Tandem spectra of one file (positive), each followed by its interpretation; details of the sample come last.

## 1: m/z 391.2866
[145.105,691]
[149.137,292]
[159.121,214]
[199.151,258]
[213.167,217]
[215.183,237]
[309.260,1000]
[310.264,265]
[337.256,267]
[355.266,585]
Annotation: The ion is C24H39O4+. This scan alone may not settle the call. Much of the strong signal is not assigned to this ion. Eluted at 5.8 min.

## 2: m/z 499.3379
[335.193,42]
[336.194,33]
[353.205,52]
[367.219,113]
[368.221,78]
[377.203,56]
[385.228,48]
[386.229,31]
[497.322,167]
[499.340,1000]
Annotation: Ion formula probably C29H48NaO5+. This scan alone may not settle the call. Eluted at 5.9 min.

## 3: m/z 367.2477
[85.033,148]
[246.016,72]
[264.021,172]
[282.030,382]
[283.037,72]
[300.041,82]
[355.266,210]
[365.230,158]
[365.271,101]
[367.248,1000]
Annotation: Ion formula probably C21H35O5+. This scan alone may not settle the call. Eluted at 6.0 min.

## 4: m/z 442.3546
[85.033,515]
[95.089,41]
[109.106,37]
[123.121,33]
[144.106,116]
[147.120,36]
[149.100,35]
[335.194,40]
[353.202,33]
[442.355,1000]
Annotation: Ion formula probably C25H48NO5+. Eluted at 5.7 min.

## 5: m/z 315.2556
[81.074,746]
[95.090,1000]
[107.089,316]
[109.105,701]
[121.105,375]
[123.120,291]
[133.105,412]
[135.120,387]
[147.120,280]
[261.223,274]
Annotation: Ion C18H35O4+, likely [M+H]+ of C18H34O4; structure open. Much of the strong signal is not assigned to this ion. Eluted at 5.8 min.

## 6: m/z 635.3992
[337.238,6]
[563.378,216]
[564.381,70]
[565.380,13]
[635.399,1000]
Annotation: Ion C30H60NaO12+, likely [M+Na]+ of C30H60O12; structure open. Another ion of the same compound would help confirm this. Estimated probability 0.74. Eluted at 5.8 min.
Peaks: 635.399 C30H60NaO12+ precursor | 563.378 C27H56NaO10+ loss of C3H4O2

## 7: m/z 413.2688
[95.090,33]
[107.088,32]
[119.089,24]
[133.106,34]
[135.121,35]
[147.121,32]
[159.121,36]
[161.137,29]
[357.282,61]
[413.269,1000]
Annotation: Ion C24H38NaO4+, likely [M+Na]+ of C24H38O4; structure open. Eluted at 5.8 min.

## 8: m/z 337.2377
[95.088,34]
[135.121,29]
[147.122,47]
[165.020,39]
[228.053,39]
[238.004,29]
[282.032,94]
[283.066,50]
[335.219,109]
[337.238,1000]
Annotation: Ion formula probably C20H33O4+. This scan alone may not settle the call. Eluted at 5.7 min.

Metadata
Species: Mus musculus
Instrument: impact
Preparation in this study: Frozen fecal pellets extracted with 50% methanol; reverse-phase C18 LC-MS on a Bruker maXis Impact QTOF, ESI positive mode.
Sample metadata: treatment: Trypanosoma cruzi infection (CL+Luc); time: day 28 post-infection; latitude and longitude as deposited: 32.84 N, 117.26 W; material: feces; method: LC-MS C18 positive ESI, maXis Impact; infection phase: post; health: Chagas disease (infected); extract: 50% methanol
